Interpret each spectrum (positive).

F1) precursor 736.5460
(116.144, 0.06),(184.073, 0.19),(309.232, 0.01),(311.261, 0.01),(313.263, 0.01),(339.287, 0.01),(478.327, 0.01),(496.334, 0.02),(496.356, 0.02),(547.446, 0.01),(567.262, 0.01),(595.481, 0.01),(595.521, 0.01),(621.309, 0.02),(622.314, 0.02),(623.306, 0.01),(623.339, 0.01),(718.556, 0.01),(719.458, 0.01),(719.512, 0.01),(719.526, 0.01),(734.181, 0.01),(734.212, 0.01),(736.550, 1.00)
Tentative composition C39H79NO9P+. RT 4.7 min.

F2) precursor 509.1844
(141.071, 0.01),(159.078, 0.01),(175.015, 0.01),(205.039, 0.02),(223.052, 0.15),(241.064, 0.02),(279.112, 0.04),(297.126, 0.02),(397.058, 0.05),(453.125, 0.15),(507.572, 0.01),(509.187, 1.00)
Likely metal adduct ion. RT 4.7 min.

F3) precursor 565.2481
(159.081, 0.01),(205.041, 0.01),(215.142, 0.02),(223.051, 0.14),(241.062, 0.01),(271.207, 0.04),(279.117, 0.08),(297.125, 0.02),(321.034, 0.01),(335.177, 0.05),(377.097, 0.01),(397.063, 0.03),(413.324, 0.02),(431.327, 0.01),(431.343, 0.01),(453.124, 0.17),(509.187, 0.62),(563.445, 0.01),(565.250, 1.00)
Mass differences fit C4H8 to 509.187. Main product ions: 509.187 C25H35O7P2+, 453.124 C21H27O7P2+. Tentative composition C29H43O7P2+. RT 4.7 min.

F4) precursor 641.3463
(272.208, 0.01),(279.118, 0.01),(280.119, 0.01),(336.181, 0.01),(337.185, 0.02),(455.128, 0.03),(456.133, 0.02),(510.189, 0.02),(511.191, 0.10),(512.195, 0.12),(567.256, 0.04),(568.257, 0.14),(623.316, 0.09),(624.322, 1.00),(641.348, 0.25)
Mass differences fit NH3 to 624.322. Candidate ion formulas, none certain: C28H53N2O14+ (score 0.17, explains 90%). RT 4.7 min.

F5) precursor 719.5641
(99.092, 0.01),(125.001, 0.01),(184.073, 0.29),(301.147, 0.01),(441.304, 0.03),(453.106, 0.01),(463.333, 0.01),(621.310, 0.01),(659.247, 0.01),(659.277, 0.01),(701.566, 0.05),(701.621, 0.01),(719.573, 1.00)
Ion C39H80N2O7P+, likely [M+H]+ of C39H79N2O7P; structure open. This scan alone may not settle the call. RT 4.8 min.

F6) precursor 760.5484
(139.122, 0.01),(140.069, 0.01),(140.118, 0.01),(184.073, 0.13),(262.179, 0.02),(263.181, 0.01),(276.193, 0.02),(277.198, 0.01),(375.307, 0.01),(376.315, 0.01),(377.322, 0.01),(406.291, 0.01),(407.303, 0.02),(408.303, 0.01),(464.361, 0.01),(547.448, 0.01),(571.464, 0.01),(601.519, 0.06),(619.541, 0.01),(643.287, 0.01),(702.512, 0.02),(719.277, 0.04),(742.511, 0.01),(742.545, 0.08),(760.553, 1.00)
Tentative composition C41H79NO9P+. RT 4.8 min.

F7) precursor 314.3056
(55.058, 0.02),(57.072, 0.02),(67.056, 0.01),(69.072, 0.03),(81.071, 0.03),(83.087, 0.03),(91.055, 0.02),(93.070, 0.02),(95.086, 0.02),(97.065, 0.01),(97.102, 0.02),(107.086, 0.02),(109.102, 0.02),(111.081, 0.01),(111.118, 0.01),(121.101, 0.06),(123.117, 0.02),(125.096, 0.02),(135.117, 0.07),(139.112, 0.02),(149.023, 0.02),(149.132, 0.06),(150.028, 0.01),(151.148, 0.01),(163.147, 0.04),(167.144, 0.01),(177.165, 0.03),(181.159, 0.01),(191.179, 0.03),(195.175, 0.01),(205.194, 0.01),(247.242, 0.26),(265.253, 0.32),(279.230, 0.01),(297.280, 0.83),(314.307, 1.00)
Mass differences fit NH3 to 297.280. Likely the lipid FA 18:1 methyl ester (C19H36O2, [M+NH4]+). RT 4.8 min.

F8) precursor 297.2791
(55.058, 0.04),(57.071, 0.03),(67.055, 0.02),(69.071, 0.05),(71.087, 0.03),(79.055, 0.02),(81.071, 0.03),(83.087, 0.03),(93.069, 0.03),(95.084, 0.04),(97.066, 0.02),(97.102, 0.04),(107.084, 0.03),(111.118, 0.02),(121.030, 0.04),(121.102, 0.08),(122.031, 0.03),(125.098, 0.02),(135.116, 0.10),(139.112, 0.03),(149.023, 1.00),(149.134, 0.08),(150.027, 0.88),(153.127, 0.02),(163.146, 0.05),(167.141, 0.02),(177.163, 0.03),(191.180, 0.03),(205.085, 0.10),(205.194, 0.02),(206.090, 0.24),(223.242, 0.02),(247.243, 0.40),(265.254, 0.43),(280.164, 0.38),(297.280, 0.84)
Mass differences fit CH4O to 265.254. Tentative composition C19H37O2+. This ion alone may not settle the call. Some main peaks are unassigned, so the spectrum may be mixed. RT 4.8 min.

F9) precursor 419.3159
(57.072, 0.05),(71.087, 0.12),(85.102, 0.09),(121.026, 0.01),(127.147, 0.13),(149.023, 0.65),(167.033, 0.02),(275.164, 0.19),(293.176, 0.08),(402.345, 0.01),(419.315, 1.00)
Main product ions: 275.164 C17H23O3+, 149.023 C8H5O3+, 127.147 C9H19+. [M+H]+ of C26H42O4; probably Diisononyl phthalate, CC(C)CCCCCCOC(=O)c1ccccc1C(=O)OCCCCCCC(C)C or a near isomer. RT 4.9 min.
Structure candidates for C26H42O4 [M+H]+, most likely first: Diisononyl phthalate, CC(C)CCCCCCOC(=O)c1ccccc1C(=O)OCCCCCCC(C)C (0.76); Bis(3,5,5-trimethylhexyl) phthalate, CC(CCOC(=O)c1ccccc1C(=O)OCCC(C)CC(C)(C)C)CC(C)(C)C (0.08); other (0.16)

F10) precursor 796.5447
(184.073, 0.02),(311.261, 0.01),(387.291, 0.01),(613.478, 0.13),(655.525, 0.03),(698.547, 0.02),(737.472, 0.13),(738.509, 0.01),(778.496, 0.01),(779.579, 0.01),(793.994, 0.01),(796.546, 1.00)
Mass differences fit C3H9N to 737.472, C2H8NO4P to 655.525. Tentative composition C42H80NNaO9P+. Likely class: Glycerophospholipids. This scan alone may not settle the call. RT 4.9 min.

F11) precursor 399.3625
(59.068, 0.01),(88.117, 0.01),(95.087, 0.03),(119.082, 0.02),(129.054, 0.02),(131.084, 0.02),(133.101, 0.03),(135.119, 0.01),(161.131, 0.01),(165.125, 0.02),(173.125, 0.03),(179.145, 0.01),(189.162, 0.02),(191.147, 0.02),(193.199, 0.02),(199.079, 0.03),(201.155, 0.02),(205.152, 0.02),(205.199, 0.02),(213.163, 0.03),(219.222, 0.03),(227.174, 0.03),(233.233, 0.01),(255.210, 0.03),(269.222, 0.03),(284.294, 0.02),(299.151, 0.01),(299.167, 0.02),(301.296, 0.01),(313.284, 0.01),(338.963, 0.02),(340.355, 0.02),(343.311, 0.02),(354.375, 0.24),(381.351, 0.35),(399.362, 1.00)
Mass differences fit H2O to 381.351. Ion C28H47O+, likely [M+H]+ of C28H46O; structure open. Likely class: Steroids and steroid derivatives. RT 5.0 min.
Structure candidates for C28H46O [M+H]+, most likely first: episterol, C=C(CCC(C)C1CCC2C3=CCC4CC(O)CCC4(C)C3CCC21C)C(C)C (0.25); fecosterol, C=C(CCC(C)C1CCC2C3=C(CCC21C)C1(C)CCC(O)CC1CC3)C(C)C (0.18); 4alpha-methylzymosterol, CC(C)=CCCC(C)C1CCC2C3=C(CCC21C)C1(C)CCC(O)C(C)C1CC3 (0.13); CC(=CCCC(C)C1CCC2C3=C(CCC21C)C1(C)CCCC(C)C1CC3)CO (0.10); C=C(C)C(C)CCC(C)C1CCC2C3=CCC4CC(O)CCC4(C)C3CCC21C (0.04); other (0.30)

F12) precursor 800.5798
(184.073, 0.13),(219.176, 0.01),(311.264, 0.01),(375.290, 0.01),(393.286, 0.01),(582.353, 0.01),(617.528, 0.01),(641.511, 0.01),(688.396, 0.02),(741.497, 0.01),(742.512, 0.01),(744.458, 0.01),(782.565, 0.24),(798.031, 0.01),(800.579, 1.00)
Tentatively the lipid PC 36:3;O (C44H82NO9P, [M+H]+). RT 5.0 min.

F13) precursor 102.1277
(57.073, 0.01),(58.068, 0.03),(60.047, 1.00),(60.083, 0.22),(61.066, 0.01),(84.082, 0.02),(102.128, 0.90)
Tentative composition C6H16N+. RT 5.1 min.

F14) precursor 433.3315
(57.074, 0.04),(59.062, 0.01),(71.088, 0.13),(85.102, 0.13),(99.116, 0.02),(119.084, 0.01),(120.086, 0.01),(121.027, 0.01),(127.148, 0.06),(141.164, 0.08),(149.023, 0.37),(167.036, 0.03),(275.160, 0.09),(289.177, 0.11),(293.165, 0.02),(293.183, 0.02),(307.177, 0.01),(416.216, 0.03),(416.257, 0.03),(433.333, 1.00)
Ion C27H45O4+, likely [M+H]+ of C27H44O4; structure open. This scan alone may not settle the call. RT 5.1 min.
Structure candidates for C27H44O4 [M+H]+, most likely first: 2-O-decyl 1-O-nonyl benzene-1,2-dicarboxylate, CCCCCCCCCCOC(=O)c1ccccc1C(=O)OCCCCCCCCC (0.13); other (0.87)

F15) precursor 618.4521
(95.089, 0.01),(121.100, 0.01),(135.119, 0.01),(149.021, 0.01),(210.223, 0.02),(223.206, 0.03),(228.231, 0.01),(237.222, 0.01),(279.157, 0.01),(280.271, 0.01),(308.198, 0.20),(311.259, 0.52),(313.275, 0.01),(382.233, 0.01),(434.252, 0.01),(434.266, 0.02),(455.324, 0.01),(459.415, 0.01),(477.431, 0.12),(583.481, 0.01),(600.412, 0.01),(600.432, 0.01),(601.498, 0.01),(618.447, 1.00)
Mass differences fit C2H8NO4P to 477.431. Tentatively the lipid PE O-28:2 (C33H64NO7P, [M+H]+). RT 5.1 min.

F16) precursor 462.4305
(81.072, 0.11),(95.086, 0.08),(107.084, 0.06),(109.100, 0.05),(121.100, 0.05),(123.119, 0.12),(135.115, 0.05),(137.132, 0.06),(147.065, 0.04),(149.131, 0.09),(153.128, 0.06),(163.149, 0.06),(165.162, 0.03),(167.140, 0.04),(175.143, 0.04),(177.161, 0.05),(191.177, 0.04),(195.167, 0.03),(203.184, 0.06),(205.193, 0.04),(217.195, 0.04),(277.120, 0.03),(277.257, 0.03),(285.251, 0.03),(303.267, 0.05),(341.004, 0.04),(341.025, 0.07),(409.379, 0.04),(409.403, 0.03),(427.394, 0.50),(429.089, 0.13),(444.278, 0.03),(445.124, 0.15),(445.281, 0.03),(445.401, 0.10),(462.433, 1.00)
Mass differences fit H2O + NH3 to 427.394. Tentative composition C30H56NO2+. RT 5.2 min.

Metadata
Organism: Homo sapiens
Genotype: empty vector control
Treatment: oleic acid 200 uM
Strain: HuH-7 Lok
Method: positive mode QTOF lipidomics
Material: cultured hepatoma cells
Time: 24 h
Medium: delipidated serum DMEM
Title: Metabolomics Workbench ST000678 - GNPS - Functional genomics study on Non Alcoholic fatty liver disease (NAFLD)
